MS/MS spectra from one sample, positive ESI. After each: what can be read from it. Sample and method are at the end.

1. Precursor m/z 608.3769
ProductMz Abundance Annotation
608.379 100 C26H58NO14+ (precursor)
604.967 2
594.107 3
593.312 2
592.359 14
592.123 3
591.358 16 C26H55O14+ (NH3 lost)
530.320 1 C23H48NO12+ (C3H10O2 lost)
461.270 2 C23H41O9+
420.067 1
353.213 2
327.209 5 C25H27+
265.162 3 C12H25O6+
183.113 1
177.114 7
138.839 1
133.082 3
89.059 8 C4H9O2+
Assignment: Ion formula C26H58NO14+; adduct and structure open. This scan alone may not settle the call. It comes off at 69 s.

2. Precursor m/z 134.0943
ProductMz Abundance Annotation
134.097 77 C9H12N+ (precursor)
119.073 12
119.046 5
118.067 12
117.067 7
115.054 11
107.083 38
107.054 10
106.068 5
105.067 5
94.064 9 C6H8N+ (C3H4 lost)
93.069 16 C7H9+ (C2H3N lost)
93.053 16
92.050 100 C6H6N+ (C3H6 lost)
91.055 27 C7H7+ (C2H5N lost)
81.070 8 C6H9+ (C3H3N lost)
80.053 18
79.055 19 C6H7+ (C3H5N lost)
67.052 15
65.039 29 C5H5+ (C4H7N lost)
56.047 8
55.055 5 C4H7+ (C5H5N lost)
54.035 13 C3H4N+ (C6H8 lost)
Assignment: Ion C9H12N+, likely [M+H]+ of C9H11N; structure open. It comes off at 71 s.

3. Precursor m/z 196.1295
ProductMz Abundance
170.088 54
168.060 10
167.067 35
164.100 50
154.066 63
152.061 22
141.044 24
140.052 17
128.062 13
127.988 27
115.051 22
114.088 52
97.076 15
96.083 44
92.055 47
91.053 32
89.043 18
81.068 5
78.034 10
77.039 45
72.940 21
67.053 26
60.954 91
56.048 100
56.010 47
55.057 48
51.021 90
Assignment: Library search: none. Formula: undetermined. By mass alone: 56.048 C3H6N+. It comes off at 84 s.

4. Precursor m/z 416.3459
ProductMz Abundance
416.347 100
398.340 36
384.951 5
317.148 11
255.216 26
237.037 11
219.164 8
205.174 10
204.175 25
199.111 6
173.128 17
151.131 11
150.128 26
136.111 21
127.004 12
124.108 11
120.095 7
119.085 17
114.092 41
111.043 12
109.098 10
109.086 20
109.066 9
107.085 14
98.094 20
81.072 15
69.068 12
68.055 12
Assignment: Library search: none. Ranked ion formulas (unconfirmed): C22H46N3O4+ 0.09. By mass alone: 150.128 C10H16N+, 109.066 C7H9O+. It comes off at 121 s.

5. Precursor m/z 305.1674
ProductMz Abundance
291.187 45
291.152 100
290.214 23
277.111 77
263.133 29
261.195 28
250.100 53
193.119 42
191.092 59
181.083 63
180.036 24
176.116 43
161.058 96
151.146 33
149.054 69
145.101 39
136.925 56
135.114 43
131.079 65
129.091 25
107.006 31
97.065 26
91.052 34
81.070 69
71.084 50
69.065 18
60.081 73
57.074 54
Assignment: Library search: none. Formula: undetermined. By mass alone: 81.070 C6H9+, 71.084 C5H11+, 60.081 C3H10N+. It comes off at 122 s.

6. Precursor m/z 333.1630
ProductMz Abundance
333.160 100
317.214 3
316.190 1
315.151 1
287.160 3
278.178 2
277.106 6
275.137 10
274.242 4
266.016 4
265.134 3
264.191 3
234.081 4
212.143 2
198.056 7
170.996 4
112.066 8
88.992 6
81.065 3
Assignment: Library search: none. Formula: undetermined. Losses from the precursor: H2O to 315.151, CH2O2 to 287.160. It comes off at 123 s.

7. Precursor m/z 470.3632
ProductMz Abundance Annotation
455.347 7
453.360 8
410.329 11
327.203 8 C14H31O8+
322.281 7
260.228 7
259.221 16
244.094 7
229.119 5
215.202 25 C13H27O2+
179.115 16
177.109 23
171.173 30 C11H23O+
133.084 64 C6H13O3+
117.088 20
117.054 19 C5H9O3+
103.073 8
89.059 100 C4H9O2+
85.099 20 C6H13+
83.084 23 C6H11+
71.086 16 C5H11+
69.070 12 C5H9+
67.055 13 C5H7+
57.070 35 C4H9+
Assignment: [M+NH4]+ of C23H48O8; best candidate, uncertain: CCCCCCCCCOCCOCCOCCOCCOCCOCCOCCO. Class: Organooxygen compounds. It comes off at 135 s.
Structure candidates for C23H48O8 [M+NH4]+, most likely first: CCCCCCCCCOCCOCCOCCOCCOCCOCCOCCO (0.56) | something else (0.44)

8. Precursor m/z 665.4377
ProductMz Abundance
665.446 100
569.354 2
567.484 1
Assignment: Ion formula probably C32H66NaO12+. Another ion of the same compound would help confirm this. It comes off at 139 s.

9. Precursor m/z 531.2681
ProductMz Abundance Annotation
531.269 21 C28H39N2O8+ (precursor)
469.249 13
443.240 9
375.187 11
325.229 16
205.102 6 C16H13+
181.051 9
134.065 20
133.062 14 C4H9N2O3+
130.052 36
120.086 69
119.084 100 C9H11+
86.096 12 C5H12N+
83.084 13 C6H11+
83.046 24
71.083 33
Assignment: Ion formula probably C28H39N2O8+. Another ion of the same compound would help confirm this. It comes off at 170 s.

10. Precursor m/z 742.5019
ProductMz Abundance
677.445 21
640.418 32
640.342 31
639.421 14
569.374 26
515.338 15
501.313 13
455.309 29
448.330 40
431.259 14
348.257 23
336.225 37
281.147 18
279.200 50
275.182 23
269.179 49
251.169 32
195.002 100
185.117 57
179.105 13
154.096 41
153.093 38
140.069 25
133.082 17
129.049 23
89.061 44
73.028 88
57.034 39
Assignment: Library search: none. Formula: undetermined. By mass alone: 89.061 C4H9O2+, 73.028 C3H5O2+, 57.034 C3H5O+. It comes off at 177 s.

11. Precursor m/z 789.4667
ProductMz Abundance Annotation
789.476 100 C42H70NaO12+ (precursor)
771.471 1 C42H68NaO11+ (H2O lost)
739.430 1
533.318 1
402.290 1
396.269 1
352.240 1
351.172 1
239.735 1
195.107 1
73.050 1
59.048 1 C3H7O+
Assignment: Ion C42H70NaO12+, likely [M+Na]+ of C42H70O12; structure open. This scan alone may not settle the call. It comes off at 203 s.
Structure candidates for C42H70O12 [M+Na]+, most likely first: COC1CC(CC2CCC(C)C(C(C)C(=O)O)O2)OC2(OC(C)(C3CCC(C)(C4OC(C5OC(O)(COC(C)=O)C(C)CC5C)CC4C)O3)CC2C)C1C (0.09) | COC1CC(C)OC(CCC(C)C(O)C(C)C2OC(=O)C=CC(C)=CC(O)C(OC)CC3C=CCC(CC(OC)C4(CO4)C(OC)CC(OC)C2C)O3)C1 (0.03) | something else (0.88)

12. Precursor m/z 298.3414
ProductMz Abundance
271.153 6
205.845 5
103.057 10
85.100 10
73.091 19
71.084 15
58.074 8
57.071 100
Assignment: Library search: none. Formula: undetermined. By mass alone: 85.100 C6H13+, 71.084 C5H11+, 57.071 C4H9+. It comes off at 211 s.

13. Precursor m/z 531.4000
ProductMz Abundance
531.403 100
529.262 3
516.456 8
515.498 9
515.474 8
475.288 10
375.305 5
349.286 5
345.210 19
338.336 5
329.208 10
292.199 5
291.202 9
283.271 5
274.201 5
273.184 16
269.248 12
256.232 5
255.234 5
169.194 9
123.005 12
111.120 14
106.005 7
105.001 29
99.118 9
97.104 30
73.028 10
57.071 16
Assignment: Ion formula probably C30H59O5S+. This scan alone may not settle the call. It comes off at 212 s.

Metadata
Organism: Antarctic bacteria
Acquired on: Agilent QTOF
Medium: SCA
Treatment: untreated control
Title: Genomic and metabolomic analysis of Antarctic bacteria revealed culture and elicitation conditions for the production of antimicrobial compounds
Tags: Metabolome, Antarctic, Bacteria
